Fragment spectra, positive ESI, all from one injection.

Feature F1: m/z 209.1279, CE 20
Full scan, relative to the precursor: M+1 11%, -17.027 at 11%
43.018 656 C2H3O+
46.029 425 CH4NO+
53.038 518 C4H5+
55.054 307 C4H7+
57.033 348 C3H5O+
65.039 522 C5H5+
101.023 364
104.049 497 C7H6N+
119.048 282
136.038 312
146.060 999 C9H8NO+ (loss of C2H9NO)
163.093 374
174.053 307
176.086 318
Result: Tentative composition C11H17N2O2+. A better scan would help confirm this. Estimated probability 0.78. RT 5.0 min.

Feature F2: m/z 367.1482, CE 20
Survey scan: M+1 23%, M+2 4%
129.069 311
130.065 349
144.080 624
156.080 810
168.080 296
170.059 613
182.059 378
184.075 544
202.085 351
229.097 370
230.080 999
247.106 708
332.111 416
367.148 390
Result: Mass differences fit H2O + NH3 to 332.111. Formula candidates: C17H23N2O7+ 0.90. The first would be C17H22N2O7 as [M+H]+. If C17H23N2O7+: assigned ions: 332.111 C17H18NO6+, 247.106 C13H15N2O3+, 230.080 C13H12NO3+, 229.097 C13H13N2O2+, 202.085 C12H12NO2+, 184.075 C12H10NO+, 182.059 C12H8NO+, 170.059 C11H8NO+, 168.080 C12H10N+, 156.080 C11H10N+, 144.080 C10H10N+, 130.065 C9H8N+, 129.069 C10H9+. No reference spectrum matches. RT 5.1 min.

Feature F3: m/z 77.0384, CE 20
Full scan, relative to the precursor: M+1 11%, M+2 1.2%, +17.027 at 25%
50.015 246 C4H2+•
51.023 999 C4H3+ (loss of C2H2)
52.026 60
52.033 62
53.001 68
65.002 53
Result: The ion is C6H5+. A better scan would help confirm this. Estimated probability 0.92. RT 5.1 min.

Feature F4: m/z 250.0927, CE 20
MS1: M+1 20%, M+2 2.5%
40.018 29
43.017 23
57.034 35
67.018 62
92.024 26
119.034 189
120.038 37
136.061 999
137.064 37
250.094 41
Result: Formula candidates: C10H12N5O3+ 0.68. The first would be C10H11N5O3 as [M+H]+. If C10H12N5O3+: fragment formulas: 136.061 C5H6N5+, 119.034 C5H3N4+, 67.018 C4H3O+. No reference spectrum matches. RT 5.1 min.

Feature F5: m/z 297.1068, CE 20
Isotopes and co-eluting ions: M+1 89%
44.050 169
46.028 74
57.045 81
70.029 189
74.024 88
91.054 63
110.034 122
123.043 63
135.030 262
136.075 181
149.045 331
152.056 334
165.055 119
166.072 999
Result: Low-mass fragments fit 149.045 C6H5N4O+, 136.075 C8H10NO+, 123.043 C7H7O2+, 110.034 C4H4N3O+, 91.054 C7H7+, 74.024 C2H4NO2+, 70.029 C3H4NO+, 57.045 C2H5N2+, 44.050 C2H6N+. Often a marker: 136.075 (tyrosine immonium); isomers are possible. No confident formula. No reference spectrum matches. RT 5.1 min.

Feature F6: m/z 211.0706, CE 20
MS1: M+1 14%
42.034 59 C2H4N+
43.029 52
53.039 158 C4H5+
55.042 105
65.039 54 C5H5+
70.065 154 C4H8N+
108.043 54 C6H6NO+
109.051 54
110.058 56
138.054 59 C7H8NO2+ (loss of C2H3NO2)
150.041 74
165.066 999 C8H9N2O2+ (loss of CH2O2)
166.070 99
211.071 321 C9H11N2O4+ (precursor)
Result: Likely formula C9H10N2O4 ([M+H]+, ion C9H11N2O4+). Class: Carboxylic acids and derivatives. A better scan would help confirm this. Estimated probability 0.93. RT 5.2 min.

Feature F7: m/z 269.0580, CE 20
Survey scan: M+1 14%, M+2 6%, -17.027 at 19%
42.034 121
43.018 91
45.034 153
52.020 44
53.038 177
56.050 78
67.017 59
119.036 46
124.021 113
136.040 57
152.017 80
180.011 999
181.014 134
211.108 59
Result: Formula candidates: C11H13N2O4S+ 0.87. The first would be C11H12N2O4S as [M+H]+. If C11H13N2O4S+: fragment formulas: 180.011 C8H6NO2S+, 152.017 C7H6NOS+, 136.040 C7H6NO2+, 124.021 C6H6NS+, 67.017 C4H3O+, 56.050 C3H6N+, 53.038 C4H5+, 45.034 C2H5O+, 43.018 C2H3O+, 42.034 C2H4N+. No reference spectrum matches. RT 5.2 min.

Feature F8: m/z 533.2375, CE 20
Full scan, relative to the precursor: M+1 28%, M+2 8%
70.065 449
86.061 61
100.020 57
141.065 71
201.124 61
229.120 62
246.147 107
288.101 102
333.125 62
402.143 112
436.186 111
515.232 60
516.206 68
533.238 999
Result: Low-mass fragments fit 141.065 C6H9N2O2+, 70.065 C4H8N+. Often a marker: 70.065 (proline immonium); isomers are possible. No confident formula. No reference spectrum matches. RT 5.2 min.

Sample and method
Organism or sample type: Homo sapiens
MS platform: Bruker TIMS tof MS
Sample: material: urine; extract: FASP residue (concentrate); chromatography: Reversed phase; Bruker Intensity Solo 1.8 C18-2 (2.1 × 100 mm 1.8 μm 90 Å)
Dataset: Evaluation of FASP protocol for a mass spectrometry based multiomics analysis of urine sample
